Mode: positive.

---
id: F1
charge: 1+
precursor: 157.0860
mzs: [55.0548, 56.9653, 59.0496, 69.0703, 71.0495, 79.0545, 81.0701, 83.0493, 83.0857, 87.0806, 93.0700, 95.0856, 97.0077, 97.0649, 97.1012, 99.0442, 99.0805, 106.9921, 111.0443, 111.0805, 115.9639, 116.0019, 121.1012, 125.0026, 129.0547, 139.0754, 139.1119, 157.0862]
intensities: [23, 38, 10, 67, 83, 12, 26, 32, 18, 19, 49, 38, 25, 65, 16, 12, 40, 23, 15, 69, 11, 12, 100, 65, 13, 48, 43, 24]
ion: ["C4H7+", null, "C3H7O+ (loss of C5H6O2)", "C5H9+ (loss of C3H4O3)", "C4H7O+ (loss of C4H6O2)", "C6H7+ (loss of C2H6O3)", "C6H9+ (loss of C2H4O3)", "C5H7O+ (loss of C3H6O2)", "C6H11+ (loss of C2H2O3)", "C5H11O+ (loss of C3H2O2)", "C7H9+ (loss of CH2O2 + H2O)", "C7H11+ (loss of CH2O3)", null, "C6H9O+ (loss of C2H4O2)", null, "C5H7O2+ (loss of C3H6O)", "C6H11O+ (loss of C2H2O2)", null, "C6H7O2+ (loss of C2H6O)", "C7H11O+ (loss of CH2O2)", null, null, null, null, "C6H9O3+ (loss of C2H4)", "C8H11O2+ (loss of H2O)", null, "C8H13O3+ (precursor)"]
Annotation: Ion C8H13O3+, likely [M+H]+ of C8H12O3; structure open. Retention time: 103 s.

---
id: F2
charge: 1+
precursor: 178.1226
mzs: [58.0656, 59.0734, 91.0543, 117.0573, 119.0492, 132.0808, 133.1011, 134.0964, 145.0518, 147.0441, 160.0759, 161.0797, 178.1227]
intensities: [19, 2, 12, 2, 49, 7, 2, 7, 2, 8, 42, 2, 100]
ion: ["C3H8N+", null, "C7H7+ (loss of C4H9NO)", null, "C8H7O+ (loss of C3H9N)", "C9H10N+ (loss of C2H6O)", null, "C9H12N+ (loss of C2H4O)", null, null, null, null, "C11H16NO+ (precursor)"]
Annotation: Ion C11H16NO+, likely [M]+ of C11H16NO; structure open. Retention time: 97 s.
Chance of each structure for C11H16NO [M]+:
  (2-formylphenyl)methyl-trimethylazanium, C[N+](C)(C)Cc1ccccc1C=O, p=0.19
  (3-formylphenyl)methyl-trimethylazanium, C[N+](C)(C)Cc1cccc(C=O)c1, p=0.05
  trimethyl(phenacyl)azanium, C[N+](C)(C)CC(=O)c1ccccc1, p=0.03
  other, p=0.73

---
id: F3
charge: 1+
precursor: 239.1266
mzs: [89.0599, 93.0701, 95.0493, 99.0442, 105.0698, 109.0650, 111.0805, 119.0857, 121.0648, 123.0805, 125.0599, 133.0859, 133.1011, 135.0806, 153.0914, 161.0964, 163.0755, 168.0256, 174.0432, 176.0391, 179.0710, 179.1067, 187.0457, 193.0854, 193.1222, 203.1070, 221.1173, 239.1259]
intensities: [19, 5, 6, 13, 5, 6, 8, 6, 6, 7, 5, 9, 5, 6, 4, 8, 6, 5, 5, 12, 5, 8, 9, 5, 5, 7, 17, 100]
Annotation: Mass differences fit H2O to 221.1173, CH2O2 to 193.1222, C2H6O to 193.0854, C2H4O2 to 179.1067. Tentative formulas, best first: C13H19O4+ (score 0.84, explains 85%). If right, neutral C13H18O4, [M+H]+. Assuming C13H19O4+: peaks explained: 221.1173 C13H17O3+, 203.1070 C13H15O2+, 193.1222 C12H17O2+, 193.0854 C11H13O3+, 179.1067 C11H15O2+, 179.0710 C10H11O3+, 163.0755 C10H11O2+, 161.0964 C11H13O+, 153.0914 C9H13O2+, 125.0599 C7H9O2+, 121.0648 C8H9O+, 119.0857 C9H11+, 111.0805 C7H11O+, 109.0650 C7H9O+, 105.0698 C8H9+, 99.0442 C5H7O2+, 95.0493 C6H7O+, 93.0701 C7H9+, 89.0599 C4H9O2+. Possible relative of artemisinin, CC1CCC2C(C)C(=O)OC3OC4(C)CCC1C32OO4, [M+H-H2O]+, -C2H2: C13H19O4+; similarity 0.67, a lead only. Retention time: 96 s.

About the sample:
Source: Homo sapiens
Mass spectrometer: Q Exactive
Run details: method: C18 positive ESI, Q Exactive; extract: ethanol-water (9:1); material: vagina; clinical group: healthy
Study: Amerindians UrbanizationGradient
MassIVE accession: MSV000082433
